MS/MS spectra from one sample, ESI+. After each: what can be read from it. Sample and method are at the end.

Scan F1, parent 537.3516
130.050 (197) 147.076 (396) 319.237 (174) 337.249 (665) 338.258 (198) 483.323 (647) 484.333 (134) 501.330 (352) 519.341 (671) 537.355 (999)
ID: Likely Gln-CA, CC(CCC(=O)NC(CCC(N)=O)C(=O)O)C1CCC2C3C(O)CC4CC(O)CCC4(C)C3CC(O)C12C or a close isomer (C29H48N2O7, [M+H]+). Class: Steroids and steroid derivatives. Observed at 4.7 min.
Structure candidates for C29H48N2O7 [M+H]+, most likely first: Gln-CA, CC(CCC(=O)NC(CCC(N)=O)C(=O)O)C1CCC2C3C(O)CC4CC(O)CCC4(C)C3CC(O)C12C 26% | not listed 74%
Peak formulas, by exact mass: m/z 130.050 C5H8NO3+ | m/z 147.076 C5H11N2O3+ | m/z 319.237 C19H31N2O2+ | m/z 337.249 C19H33N2O3+ | m/z 483.323 C29H43N2O4+ (3 H2O lost) | m/z 501.330 C29H45N2O5+ (2 H2O lost) | m/z 519.341 C29H47N2O6+ (H2O lost) | m/z 537.355 C29H49N2O7+ (precursor)

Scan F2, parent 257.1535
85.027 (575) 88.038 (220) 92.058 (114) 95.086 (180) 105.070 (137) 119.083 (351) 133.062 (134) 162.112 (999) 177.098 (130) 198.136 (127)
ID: Ion formula probably C17H21O2+. Some main peaks are unassigned, so the spectrum may be mixed. Observed at 4.7 min.

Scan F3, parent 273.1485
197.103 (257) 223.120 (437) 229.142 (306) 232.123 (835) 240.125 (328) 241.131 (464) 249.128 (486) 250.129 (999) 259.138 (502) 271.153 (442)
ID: No annotation. Observed at 4.9 min.

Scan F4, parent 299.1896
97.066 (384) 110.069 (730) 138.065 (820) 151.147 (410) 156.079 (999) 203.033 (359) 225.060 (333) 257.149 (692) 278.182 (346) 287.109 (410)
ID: By mass alone: 97.066 C6H9O+. Observed at 5.5 min.

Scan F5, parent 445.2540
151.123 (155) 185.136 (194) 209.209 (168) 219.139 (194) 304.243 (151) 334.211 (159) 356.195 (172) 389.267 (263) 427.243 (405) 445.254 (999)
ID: Ion formula probably C24H38NaO6+. This scan alone may not settle the call. Observed at 5.5 min.

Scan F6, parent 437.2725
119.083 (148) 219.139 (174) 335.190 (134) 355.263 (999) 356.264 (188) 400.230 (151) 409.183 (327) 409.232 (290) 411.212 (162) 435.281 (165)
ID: Not annotated. Observed at 5.6 min.

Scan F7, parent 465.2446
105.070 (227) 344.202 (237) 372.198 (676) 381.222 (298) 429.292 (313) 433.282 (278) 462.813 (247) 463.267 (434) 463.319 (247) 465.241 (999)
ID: By mass alone: 105.070 C8H9+. Observed at 6.2 min.

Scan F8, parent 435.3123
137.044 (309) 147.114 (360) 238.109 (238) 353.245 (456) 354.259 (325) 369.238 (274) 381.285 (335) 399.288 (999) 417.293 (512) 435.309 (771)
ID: Unassigned. Observed at 6.3 min.

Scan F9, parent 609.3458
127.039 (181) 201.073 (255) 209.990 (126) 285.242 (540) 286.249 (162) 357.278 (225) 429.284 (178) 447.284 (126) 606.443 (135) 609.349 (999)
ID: Precursor loses C6H12O6 to 429.284, C12H20O10 to 285.242. By mass alone: 127.039 C6H7O3+. Observed at 6.7 min.

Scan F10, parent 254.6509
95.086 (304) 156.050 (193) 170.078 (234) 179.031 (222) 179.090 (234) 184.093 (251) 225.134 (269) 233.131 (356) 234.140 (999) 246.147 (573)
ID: No annotation. Observed at 6.7 min.

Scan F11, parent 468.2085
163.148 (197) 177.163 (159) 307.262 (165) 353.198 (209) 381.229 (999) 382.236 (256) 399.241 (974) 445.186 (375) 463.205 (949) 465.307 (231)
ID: By mass alone: 163.148 C12H19+. Observed at 6.9 min.

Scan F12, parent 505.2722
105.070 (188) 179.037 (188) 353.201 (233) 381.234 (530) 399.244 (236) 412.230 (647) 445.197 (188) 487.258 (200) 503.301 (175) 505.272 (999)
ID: By mass alone: 105.070 C8H9+. Ranked ion formulas (unconfirmed): C27H41N2O5S+, score 0.18. Observed at 6.9 min.

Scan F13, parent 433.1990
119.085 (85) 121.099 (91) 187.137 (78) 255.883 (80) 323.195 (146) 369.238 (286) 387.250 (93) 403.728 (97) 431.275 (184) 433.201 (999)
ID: By mass alone: 119.085 C9H11+. Observed at 7.0 min.

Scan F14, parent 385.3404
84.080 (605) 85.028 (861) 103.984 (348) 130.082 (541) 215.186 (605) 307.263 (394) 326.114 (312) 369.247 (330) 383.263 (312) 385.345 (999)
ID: By mass alone: 85.028 C4H5O2+, 84.080 C5H10N+. Possible markers: 84.080 (lysine or pipecolate immonium). Observed at 7.3 min.

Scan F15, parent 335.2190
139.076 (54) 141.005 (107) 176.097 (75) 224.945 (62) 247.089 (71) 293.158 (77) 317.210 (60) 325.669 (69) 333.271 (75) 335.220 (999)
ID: Ion formula probably C18H32NaO4+. Another ion of the same compound would help confirm this. Observed at 7.4 min.

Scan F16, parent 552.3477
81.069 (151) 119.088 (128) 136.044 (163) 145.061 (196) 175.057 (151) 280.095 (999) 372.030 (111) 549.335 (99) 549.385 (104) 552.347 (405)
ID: Not annotated. Observed at 7.8 min.

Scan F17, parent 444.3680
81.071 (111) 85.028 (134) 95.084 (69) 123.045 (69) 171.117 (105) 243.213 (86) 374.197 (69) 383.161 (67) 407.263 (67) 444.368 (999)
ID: Ion formula probably C25H50NO5+. This scan alone may not settle the call. Observed at 7.9 min.

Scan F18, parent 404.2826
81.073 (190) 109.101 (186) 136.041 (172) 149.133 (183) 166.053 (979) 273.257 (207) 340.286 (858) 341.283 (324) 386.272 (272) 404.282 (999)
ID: Ion formula probably C21H42NO4S+. Observed at 8.1 min.
Peak formulas, by exact mass: m/z 109.101 C8H13+ | m/z 149.133 C11H17+ | m/z 166.053 C5H12NO3S+ | m/z 273.257 C20H33+ | m/z 340.286 C20H38NO3+ (CH4OS lost) | m/z 386.272 C21H40NO3S+ (H2O lost) | m/z 404.282 C21H42NO4S+ (precursor)

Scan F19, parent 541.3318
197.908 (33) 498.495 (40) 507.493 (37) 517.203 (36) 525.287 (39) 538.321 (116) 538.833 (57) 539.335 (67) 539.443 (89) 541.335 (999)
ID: No confident match or formula. Observed at 8.2 min.

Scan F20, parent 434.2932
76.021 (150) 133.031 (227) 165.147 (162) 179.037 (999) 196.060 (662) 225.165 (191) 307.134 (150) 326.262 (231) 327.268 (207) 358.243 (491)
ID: Unassigned. Observed at 8.2 min.

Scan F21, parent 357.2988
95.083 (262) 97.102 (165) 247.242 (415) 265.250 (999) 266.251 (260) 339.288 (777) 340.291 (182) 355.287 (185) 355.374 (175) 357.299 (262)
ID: The ion is C21H41O4+. Some main peaks are unassigned, so the spectrum may be mixed. Observed at 8.2 min.

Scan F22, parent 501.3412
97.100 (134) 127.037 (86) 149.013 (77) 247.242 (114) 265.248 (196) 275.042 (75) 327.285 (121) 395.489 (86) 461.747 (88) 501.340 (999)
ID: Ion formula probably C27H49O8+. This scan alone may not settle the call. Observed at 8.2 min.

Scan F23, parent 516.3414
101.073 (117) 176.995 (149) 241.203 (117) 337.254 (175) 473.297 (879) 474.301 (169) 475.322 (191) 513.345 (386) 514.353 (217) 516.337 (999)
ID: No confident match or formula. Observed at 9.5 min.

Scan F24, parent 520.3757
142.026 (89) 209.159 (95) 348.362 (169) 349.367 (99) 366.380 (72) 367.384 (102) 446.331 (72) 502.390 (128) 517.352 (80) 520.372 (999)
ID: Ion formula probably C27H55NO6P+. This scan alone may not settle the call. Observed at 9.7 min.

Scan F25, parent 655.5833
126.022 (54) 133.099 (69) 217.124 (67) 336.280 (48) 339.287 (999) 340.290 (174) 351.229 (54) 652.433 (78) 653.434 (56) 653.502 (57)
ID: Ion formula probably C38H80NaO6+. This scan alone may not settle the call. Observed at 10.1 min.

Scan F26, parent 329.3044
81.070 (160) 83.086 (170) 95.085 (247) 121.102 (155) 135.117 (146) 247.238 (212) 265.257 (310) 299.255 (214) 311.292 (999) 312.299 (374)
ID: The ion is C20H41O3+. This scan alone may not settle the call. Observed at 10.5 min.

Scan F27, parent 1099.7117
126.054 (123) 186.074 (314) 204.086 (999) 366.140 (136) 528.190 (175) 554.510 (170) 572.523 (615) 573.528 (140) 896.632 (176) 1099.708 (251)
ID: Ion formula probably C54H103N2O20+. Observed at 10.9 min.
Peak formulas, by exact mass: m/z 126.054 C6H8NO2+ | m/z 204.086 C8H14NO5+ | m/z 366.140 C14H24NO10+ | m/z 896.632 C46H90NO15+ | m/z 1099.708 C54H103N2O20+ (precursor)

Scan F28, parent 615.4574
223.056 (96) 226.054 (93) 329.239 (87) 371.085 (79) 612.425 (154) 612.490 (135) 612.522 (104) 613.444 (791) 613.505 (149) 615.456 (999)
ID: Ion formula probably C36H64NaO6+. This scan alone may not settle the call. Observed at 11.3 min.

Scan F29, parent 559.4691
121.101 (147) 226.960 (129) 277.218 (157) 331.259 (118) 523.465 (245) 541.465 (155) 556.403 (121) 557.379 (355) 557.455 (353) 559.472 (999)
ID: Ion formula probably C36H63O4+. This scan alone may not settle the call. Observed at 11.4 min.

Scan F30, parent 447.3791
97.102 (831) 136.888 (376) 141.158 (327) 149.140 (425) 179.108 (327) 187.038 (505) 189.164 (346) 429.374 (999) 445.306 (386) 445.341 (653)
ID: By mass alone: 149.140 C5H17N4O+, 97.102 C7H13+. Observed at 11.4 min.

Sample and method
Species: Mus musculus
MS platform: maXis
Preparation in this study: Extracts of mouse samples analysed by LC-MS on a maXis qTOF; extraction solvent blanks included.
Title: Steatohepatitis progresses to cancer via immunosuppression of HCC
